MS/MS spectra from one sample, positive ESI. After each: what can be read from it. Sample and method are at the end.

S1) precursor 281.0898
(65.0386 100) = C5H5+;
(116.0482 59) = C8H6N+;
(89.0377 56) = C7H5+;
(92.0483 42) = C6H6N+;
(77.0382 39) = C6H5+;
(76.0291 27);
(63.0240 19) = C5H3+;
(140.0509 18);
(51.0238 18) = C4H3+;
(139.0521 17) = C11H7+;
(66.0420 16);
(152.0633 14);
(180.0820 14) = C13H10N+;
(128.0581 13);
(104.0484 13) = C7H6N+;
(104.0246 12);
(130.0576 12);
(91.0508 11);
(105.0310 11);
(167.0627 11);
(115.0539 10) = C9H7+;
(205.0717 10);
(52.0251 9);
(190.0640 9) = C14H8N+;
(118.0592 9);
(78.0429 8);
(232.0549 8);
(64.0185 8) = C4H2N+
Call: Tentative composition C16H13N2O3+. A better scan would help confirm this. Confidence 0.74. Elutes at 1.5 min.

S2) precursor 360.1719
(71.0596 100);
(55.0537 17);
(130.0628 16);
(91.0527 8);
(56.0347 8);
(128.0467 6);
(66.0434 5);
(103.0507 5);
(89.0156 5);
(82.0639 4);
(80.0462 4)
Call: Low-mass fragments fit 71.0596 C3H7N2+, 55.0537 C4H7+. Elutes at 1.5 min.

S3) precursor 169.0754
(63.0227 100) = C5H3+;
(65.0384 70) = C5H5+;
(89.0376 49) = C7H5+;
(51.0231 40) = C4H3+;
(115.0528 28) = C9H7+;
(113.0358 28);
(62.0126 24);
(77.0375 20) = C6H5+;
(88.0286 18);
(87.0201 18);
(55.9326 15);
(74.0144 14);
(91.0517 13);
(64.0262 13);
(140.0470 11);
(50.0146 10);
(114.0371 10);
(117.0560 9);
(57.9352 9);
(90.0432 8);
(114.0513 8);
(86.0159 6);
(75.0232 6);
(142.0577 6);
(81.0523 5);
(76.0292 4);
(116.0472 4);
(103.0446 4)
Call: [M+H]+ of C11H8N2; best candidate, uncertain: Norharman, c1ccc2c(c1)[nH]c1cnccc12. Confidence 0.52. Elutes at 1.5 min.
Chance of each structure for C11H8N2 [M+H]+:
Norharman, c1ccc2c(c1)[nH]c1cnccc12 0.52
C1=Cc2c[nH]c3cccc(c23)C=N1 0.04
other 0.44

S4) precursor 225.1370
(154.0645 100) = C11H8N+;
(127.0532 79) = C10H7+;
(115.0532 56) = C9H7+;
(128.0518 39);
(77.0380 36) = C6H5+;
(155.0652 32);
(140.0477 24) = C10H6N+;
(153.0551 19);
(113.0352 17);
(181.0743 16) = C12H9N2+;
(141.0520 15);
(102.0463 13);
(179.0540 12);
(152.0506 11) = C11H6N+;
(129.0488 10);
(66.0399 9);
(130.0625 9);
(78.0442 9);
(75.0205 9);
(88.0288 9);
(126.0428 9);
(101.0366 8);
(90.0465 8);
(52.0156 7);
(64.0296 7);
(51.9376 7);
(90.0316 6);
(99.0158 6)
Call: Likely formula C15H16N2 ([M+H]+, ion C15H17N2+). Confidence 0.83. Elutes at 1.5 min.
Chance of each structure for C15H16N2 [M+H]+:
1-butyl-9H-pyrido[3,4-b]indole, CCCCc1nccc2c1[nH]c1ccccc12 0.23
1-(2-methylpropyl)-9H-pyrido[3,4-b]indole, CC(C)Cc1nccc2c1[nH]c1ccccc12 0.17
other 0.60

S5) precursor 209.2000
(55.0528 100) = C4H7+;
(65.0368 36) = C5H5+;
(53.0386 24) = C4H5+;
(89.0387 14) = C7H5+;
(166.0573 12);
(61.0043 10);
(90.0317 8);
(67.0538 8) = C5H7+;
(63.0236 8) = C5H3+;
(115.0511 7);
(51.0226 7) = C4H3+;
(92.0500 7) = C6H6N+;
(77.0375 6) = C6H5+;
(114.0338 6);
(103.0356 5);
(140.0569 5);
(70.0644 5) = C4H8N+;
(138.0322 5);
(142.0443 4);
(167.0600 4);
(76.0297 4)
Call: Composition C13H25N2+; not identified further. A better scan would help confirm this. Confidence 0.96. Elutes at 1.6 min.
Chance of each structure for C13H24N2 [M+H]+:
N,N'-dicyclohexylmethanimidamide, C(=NC1CCCCC1)NC1CCCCC1 0.13
other 0.87

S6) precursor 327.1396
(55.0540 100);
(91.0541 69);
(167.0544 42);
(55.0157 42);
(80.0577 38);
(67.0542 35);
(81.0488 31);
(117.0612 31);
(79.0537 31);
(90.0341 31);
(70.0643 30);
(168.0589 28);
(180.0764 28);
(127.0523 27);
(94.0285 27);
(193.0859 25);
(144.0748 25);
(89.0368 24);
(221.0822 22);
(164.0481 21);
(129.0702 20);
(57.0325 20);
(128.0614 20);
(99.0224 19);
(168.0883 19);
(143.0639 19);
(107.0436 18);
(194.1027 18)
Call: Low-mass fragments fit 144.0748 C5H10N3O2+, 129.0702 C10H9+, 91.0541 C7H7+, 90.0341 C6H4N+, 70.0643 C4H8N+, 67.0542 C5H7+, 57.0325 C3H5O+, 55.0540 C4H7+. Commonly read as 91.0541 (benzyl or tropylium), 70.0643 (proline immonium), though other structures fit. Elutes at 1.6 min.

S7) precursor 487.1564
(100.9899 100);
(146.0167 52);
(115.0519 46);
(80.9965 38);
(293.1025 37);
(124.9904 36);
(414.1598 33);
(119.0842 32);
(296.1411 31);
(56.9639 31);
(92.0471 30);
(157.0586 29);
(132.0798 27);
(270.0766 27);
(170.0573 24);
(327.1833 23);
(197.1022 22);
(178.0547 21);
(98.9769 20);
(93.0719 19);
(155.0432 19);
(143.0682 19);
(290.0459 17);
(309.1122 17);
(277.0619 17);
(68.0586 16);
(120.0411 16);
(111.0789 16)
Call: Unknown. Elutes at 1.7 min.

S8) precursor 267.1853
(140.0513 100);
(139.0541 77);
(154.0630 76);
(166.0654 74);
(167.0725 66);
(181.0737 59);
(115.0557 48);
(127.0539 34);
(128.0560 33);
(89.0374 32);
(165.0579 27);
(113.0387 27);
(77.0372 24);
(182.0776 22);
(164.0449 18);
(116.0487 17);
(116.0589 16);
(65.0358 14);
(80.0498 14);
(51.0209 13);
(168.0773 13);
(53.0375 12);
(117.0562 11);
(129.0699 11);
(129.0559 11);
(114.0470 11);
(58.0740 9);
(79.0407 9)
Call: Reads as calcium adduct ion (CaC14H29NO+). Confidence 0.55. Elutes at 1.8 min.

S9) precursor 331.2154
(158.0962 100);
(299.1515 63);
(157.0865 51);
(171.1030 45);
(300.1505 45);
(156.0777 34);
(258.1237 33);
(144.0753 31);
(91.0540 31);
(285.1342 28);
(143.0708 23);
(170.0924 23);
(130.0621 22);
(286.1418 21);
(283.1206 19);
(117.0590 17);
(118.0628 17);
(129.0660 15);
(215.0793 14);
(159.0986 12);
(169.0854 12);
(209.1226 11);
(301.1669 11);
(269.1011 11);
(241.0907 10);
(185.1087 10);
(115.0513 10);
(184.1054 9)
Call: Tentative composition C23H27N2+. A better scan would help confirm this. Some main peaks are unassigned, so the spectrum may be mixed. Elutes at 1.8 min.

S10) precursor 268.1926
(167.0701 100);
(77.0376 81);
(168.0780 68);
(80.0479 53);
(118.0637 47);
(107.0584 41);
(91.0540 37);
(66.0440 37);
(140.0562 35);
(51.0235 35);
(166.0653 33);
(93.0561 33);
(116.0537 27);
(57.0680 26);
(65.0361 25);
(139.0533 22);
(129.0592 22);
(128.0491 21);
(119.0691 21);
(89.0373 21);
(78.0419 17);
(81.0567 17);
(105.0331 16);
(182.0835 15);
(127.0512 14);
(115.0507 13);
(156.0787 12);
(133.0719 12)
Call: Low-mass fragments fit 51.0235 C4H3+. Elutes at 1.8 min.

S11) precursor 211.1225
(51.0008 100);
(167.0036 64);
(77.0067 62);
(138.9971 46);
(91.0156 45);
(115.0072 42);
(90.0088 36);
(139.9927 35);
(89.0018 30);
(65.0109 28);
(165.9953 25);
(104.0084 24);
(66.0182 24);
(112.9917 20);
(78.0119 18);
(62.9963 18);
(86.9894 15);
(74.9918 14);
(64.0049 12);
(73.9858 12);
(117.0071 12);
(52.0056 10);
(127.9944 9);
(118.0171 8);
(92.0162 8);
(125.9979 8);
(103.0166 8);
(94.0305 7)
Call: Composition C14H15N2+; not identified further. A better scan would help confirm this. Some main peaks are unassigned, so the spectrum may be mixed. Elutes at 1.9 min.

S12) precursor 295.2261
(55.0533 100) = C4H7+;
(77.0381 54) = C6H5+;
(67.0527 45) = C5H7+;
(55.0170 42) = C3H3O+;
(78.0421 25);
(79.0520 21);
(53.0387 19) = C4H5+;
(65.0357 18);
(91.0554 18) = C7H7+;
(107.0511 13);
(148.0893 13);
(71.0473 13) = C4H7O+;
(59.0454 11);
(205.0571 10);
(54.0317 10);
(94.0635 10);
(133.0791 9);
(140.0412 9);
(166.0596 7);
(115.0548 7) = C9H7+;
(57.0381 7);
(51.0194 6);
(142.0730 6);
(80.0584 6);
(69.0337 6) = C4H5O+;
(110.0551 5);
(81.0670 5);
(94.9562 5)
Call: Likely formula C18H30O3 ([M+H]+, ion C18H31O3+). Confidence 0.82. Elutes at 1.9 min.

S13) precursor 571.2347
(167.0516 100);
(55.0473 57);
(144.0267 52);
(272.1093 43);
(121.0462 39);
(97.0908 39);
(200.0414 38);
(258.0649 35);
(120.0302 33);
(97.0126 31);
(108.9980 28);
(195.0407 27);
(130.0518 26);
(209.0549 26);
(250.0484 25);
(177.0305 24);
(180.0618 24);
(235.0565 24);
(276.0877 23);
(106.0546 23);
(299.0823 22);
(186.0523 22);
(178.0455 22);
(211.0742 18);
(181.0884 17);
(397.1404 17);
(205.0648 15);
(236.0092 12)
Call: Composition C25H40NaO13+; not identified further. Another ion of the same compound would help confirm this. Elutes at 1.9 min.

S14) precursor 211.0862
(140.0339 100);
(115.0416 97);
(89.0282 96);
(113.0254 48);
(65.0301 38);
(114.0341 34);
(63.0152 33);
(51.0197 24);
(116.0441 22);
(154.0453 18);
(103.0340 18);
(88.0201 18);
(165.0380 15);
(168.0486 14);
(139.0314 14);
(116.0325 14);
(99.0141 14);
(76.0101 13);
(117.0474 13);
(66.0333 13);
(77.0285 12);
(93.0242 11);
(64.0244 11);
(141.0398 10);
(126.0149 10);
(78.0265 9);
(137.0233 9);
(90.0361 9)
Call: Tentative composition C13H11N2O+. A better scan would help confirm this. Some main peaks are unassigned, so the spectrum may be mixed. Elutes at 2.0 min.

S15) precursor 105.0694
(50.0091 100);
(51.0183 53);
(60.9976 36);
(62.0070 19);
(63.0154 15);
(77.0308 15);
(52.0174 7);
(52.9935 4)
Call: Composition C8H9+; not identified further. Some main peaks are unassigned, so the spectrum may be mixed. Elutes at 2.0 min.

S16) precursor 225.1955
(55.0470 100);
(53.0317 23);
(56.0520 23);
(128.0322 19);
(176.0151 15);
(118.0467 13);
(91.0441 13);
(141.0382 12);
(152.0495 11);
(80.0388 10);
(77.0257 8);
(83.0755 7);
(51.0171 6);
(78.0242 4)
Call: Composition C13H25N2O+; not identified further. A better scan would help confirm this. Some main peaks are unassigned, so the spectrum may be mixed. Elutes at 2.0 min.

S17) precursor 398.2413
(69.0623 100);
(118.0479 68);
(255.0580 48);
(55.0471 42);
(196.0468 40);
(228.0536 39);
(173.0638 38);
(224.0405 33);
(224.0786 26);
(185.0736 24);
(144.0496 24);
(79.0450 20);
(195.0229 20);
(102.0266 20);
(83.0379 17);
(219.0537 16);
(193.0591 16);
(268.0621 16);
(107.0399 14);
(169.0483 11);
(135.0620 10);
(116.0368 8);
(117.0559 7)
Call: Tentative composition C21H33N3NaO3+. Another ion of the same compound would help confirm this. Some main peaks are unassigned, so the spectrum may be mixed. Elutes at 2.1 min.

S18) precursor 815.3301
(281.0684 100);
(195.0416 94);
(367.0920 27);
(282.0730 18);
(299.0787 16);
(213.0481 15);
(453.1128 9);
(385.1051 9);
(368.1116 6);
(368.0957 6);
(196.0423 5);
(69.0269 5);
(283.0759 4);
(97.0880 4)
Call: Tentative composition C36H56NaO19+. A better scan would help confirm this. Elutes at 2.2 min.

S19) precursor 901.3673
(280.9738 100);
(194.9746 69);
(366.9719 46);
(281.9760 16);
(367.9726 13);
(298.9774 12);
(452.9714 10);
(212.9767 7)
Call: [M+Na]+ of C40H62O21, probably CC(O)CC(=O)OC(C)CC(=O)OC(C)CC(=O)OC(C)CC(=O)OC(C)CC(=O)OC(C)CC(=O)OC(C)CC(=O)OC(C)CC(=O)OC(C)CC(=O)OC(C)CC(=O)O. A better scan would help confirm this. Confidence 0.72. Elutes at 2.2 min.
Chance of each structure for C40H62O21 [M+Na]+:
CC(O)CC(=O)OC(C)CC(=O)OC(C)CC(=O)OC(C)CC(=O)OC(C)CC(=O)OC(C)CC(=O)OC(C)CC(=O)OC(C)CC(=O)OC(C)CC(=O)OC(C)CC(=O)O 0.72
other 0.28

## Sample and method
Organism: Antarctic bacteria
Mass spectrometer: Agilent QTOF
Dataset: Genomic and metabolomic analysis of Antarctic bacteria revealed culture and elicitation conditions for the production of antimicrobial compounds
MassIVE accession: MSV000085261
